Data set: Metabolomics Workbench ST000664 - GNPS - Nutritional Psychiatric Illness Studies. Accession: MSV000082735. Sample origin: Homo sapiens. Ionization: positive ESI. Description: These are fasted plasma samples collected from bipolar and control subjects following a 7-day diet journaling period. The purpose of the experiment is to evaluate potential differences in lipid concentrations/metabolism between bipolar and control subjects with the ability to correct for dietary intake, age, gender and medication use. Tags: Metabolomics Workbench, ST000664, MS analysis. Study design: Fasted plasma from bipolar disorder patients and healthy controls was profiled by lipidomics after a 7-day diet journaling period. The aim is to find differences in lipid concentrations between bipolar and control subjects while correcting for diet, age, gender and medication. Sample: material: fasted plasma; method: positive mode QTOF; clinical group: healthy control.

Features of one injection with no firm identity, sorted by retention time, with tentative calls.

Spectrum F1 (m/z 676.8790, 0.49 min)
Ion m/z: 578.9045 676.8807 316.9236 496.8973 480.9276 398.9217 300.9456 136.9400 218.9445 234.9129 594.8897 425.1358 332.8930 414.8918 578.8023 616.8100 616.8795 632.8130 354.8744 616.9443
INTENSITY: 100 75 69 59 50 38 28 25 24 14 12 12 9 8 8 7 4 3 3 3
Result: Likely inorganic or metal-containing ion.

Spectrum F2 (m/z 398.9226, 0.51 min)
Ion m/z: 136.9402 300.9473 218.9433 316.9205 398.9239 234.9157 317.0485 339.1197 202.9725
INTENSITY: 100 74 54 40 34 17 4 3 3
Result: Likely inorganic or metal-containing ion.

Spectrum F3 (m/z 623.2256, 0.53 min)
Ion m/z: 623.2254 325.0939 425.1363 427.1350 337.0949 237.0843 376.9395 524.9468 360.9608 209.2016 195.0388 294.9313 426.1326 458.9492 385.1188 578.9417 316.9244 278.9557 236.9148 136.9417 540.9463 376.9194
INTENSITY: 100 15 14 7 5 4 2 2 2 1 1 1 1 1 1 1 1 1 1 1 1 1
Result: Formula candidates: C23H40N2NaO16+ (score 0.19, explains 74%). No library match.

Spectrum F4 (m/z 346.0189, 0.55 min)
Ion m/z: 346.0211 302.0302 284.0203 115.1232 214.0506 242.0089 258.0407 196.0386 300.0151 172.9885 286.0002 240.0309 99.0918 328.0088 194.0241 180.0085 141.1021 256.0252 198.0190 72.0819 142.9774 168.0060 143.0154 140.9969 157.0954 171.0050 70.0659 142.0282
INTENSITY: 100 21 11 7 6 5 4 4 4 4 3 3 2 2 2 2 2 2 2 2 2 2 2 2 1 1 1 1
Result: Likely metal adduct ion.

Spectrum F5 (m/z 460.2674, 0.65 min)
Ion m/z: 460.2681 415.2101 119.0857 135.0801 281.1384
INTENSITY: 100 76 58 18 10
assignment: [C26H38NO6+ (precursor)] [C24H31O6+ loss of C2H7N] [C9H11+] [C9H11O+] [C15H21O5+]
Result: Best ion formula, uncertain: C26H38NO6+.

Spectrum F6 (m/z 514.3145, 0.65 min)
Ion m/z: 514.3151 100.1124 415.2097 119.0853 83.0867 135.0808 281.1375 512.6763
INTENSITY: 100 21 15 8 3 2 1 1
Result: Low-mass fragments fit 119.0853 C9H11+, 100.1124 C6H14N+. Formula candidates: C30H44NO6+ (score 0.49, explains 82%). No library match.

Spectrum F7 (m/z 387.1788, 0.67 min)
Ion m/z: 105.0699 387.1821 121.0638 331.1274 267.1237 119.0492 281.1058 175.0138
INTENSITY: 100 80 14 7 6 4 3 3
assignment: [C8H9+] [C22H27O6+ (precursor)] [C8H9O+] - [C14H19O5+] - - -
Result: Ion C22H27O6+, likely [M+H]+ of C22H26O6; structure open.
Chance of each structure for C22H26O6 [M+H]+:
  Cc1ccc(C2OC3COC(c4ccc(C)cc4)OC3C(C(O)CO)O2)cc1 (0.51)
  Cc1ccc(C2OCC(C(O)C(O)C3COC(c4ccc(C)cc4)O3)O2)cc1 (0.05)
  none of these (0.44)

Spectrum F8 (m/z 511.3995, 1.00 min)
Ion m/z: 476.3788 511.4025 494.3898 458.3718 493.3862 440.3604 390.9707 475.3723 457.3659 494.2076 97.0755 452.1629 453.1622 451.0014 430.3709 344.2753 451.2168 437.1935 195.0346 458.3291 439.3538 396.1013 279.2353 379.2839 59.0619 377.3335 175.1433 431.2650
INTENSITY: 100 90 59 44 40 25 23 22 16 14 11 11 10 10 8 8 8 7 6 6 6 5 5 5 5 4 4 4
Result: Best ion formula, uncertain: C30H55O6+.

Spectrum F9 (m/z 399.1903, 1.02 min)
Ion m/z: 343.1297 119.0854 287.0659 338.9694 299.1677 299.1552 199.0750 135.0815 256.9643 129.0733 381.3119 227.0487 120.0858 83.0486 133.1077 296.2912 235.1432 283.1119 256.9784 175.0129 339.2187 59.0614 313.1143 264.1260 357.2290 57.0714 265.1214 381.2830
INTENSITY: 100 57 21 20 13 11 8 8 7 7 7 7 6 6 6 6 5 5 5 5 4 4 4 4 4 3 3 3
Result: Mass differences fit C4H8 to 343.1297. Low-mass fragments fit 135.0815 C9H11O+, 119.0854 C9H11+. Formula: undetermined. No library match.

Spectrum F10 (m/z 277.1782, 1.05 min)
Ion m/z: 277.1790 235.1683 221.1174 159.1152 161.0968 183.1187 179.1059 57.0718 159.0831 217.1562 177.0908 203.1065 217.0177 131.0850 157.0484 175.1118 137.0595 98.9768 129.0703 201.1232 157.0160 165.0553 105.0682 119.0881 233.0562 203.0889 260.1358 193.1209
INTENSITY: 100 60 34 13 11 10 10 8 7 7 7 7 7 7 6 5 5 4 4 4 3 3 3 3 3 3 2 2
assignment: [C17H25O3+ (precursor)] [C15H23O2+ loss of C2H2O] [C13H17O3+ loss of C4H8] - [C11H13O+] - [C11H15O2+ loss of C6H10O] - - - [C11H13O2+] [C13H15O2+ loss of C4H10O] - [C10H11+] - [C12H15O+] [C8H9O2+] - [C10H9+] - - [C9H9O3+] - - - - - -
Result: Ion C17H25O3+, likely [M+H]+ of C17H24O3; structure open.
Chance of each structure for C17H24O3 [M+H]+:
  (2,6-ditert-butyl-4-formylphenyl) acetate, CC(=O)Oc1c(C(C)(C)C)cc(C=O)cc1C(C)(C)C (0.08)
  1-(3,5-ditert-butyl-4-hydroxyphenyl)propane-1,2-dione, CC(=O)C(=O)c1cc(C(C)(C)C)c(O)c(C(C)(C)C)c1 (0.06)
  none of these (0.86)

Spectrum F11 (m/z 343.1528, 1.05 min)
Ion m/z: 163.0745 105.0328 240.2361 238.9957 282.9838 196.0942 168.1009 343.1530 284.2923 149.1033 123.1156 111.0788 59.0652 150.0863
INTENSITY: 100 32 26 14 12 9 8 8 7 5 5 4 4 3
assignment: [C10H11O2+] [C7H5O+] - - - - - [C20H23O5+ (precursor)] - - - - - -
Result: [M+H]+ of C20H22O5; probably Di(propylene glycol) dibenzoate, CC(COCC(C)OC(=O)c1ccccc1)OC(=O)c1ccccc1 or a near isomer. A better scan would help confirm this.
Chance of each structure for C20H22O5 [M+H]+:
  Di(propylene glycol) dibenzoate, CC(COCC(C)OC(=O)c1ccccc1)OC(=O)c1ccccc1 (0.30)
  2-(2-benzoyloxypropoxy)propyl benzoate, CC(COC(=O)c1ccccc1)OCC(C)OC(=O)c1ccccc1 (0.03)
  3-(3-benzoyloxypropoxy)propyl benzoate, O=C(OCCCOCCCOC(=O)c1ccccc1)c1ccccc1 (0.03)
  none of these (0.64)

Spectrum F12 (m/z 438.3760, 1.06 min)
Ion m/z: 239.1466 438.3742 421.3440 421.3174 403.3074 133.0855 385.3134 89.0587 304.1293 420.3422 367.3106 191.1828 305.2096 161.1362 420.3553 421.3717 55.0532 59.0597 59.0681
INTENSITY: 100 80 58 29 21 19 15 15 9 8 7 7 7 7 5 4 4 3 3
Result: Ion formula C23H52NO6+; adduct and structure open. A better scan would help confirm this.

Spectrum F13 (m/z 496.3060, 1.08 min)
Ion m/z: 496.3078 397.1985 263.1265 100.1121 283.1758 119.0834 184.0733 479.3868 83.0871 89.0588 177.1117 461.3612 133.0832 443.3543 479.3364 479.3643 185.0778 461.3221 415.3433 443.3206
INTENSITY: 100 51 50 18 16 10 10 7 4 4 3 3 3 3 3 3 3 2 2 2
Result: Low-mass fragments fit 100.1121 C6H14N+, 89.0588 C4H9O2+. Formula: undetermined. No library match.

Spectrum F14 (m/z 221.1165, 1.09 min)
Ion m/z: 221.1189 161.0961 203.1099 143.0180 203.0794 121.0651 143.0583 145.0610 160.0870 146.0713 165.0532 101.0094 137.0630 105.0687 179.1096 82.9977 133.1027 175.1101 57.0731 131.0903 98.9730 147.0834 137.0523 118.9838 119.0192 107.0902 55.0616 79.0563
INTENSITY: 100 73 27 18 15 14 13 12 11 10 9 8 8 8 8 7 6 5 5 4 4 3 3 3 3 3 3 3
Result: Ion formula C13H17O3+; adduct and structure open. A better scan would help confirm this.

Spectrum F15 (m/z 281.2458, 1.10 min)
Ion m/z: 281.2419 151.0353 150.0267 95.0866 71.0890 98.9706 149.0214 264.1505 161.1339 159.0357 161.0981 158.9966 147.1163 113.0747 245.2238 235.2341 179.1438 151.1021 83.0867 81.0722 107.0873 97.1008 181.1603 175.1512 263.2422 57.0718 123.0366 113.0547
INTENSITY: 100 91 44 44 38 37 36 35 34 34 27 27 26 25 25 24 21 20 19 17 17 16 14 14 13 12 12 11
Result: Ion formula C18H33O2+; adduct and structure open. A better scan would help confirm this.
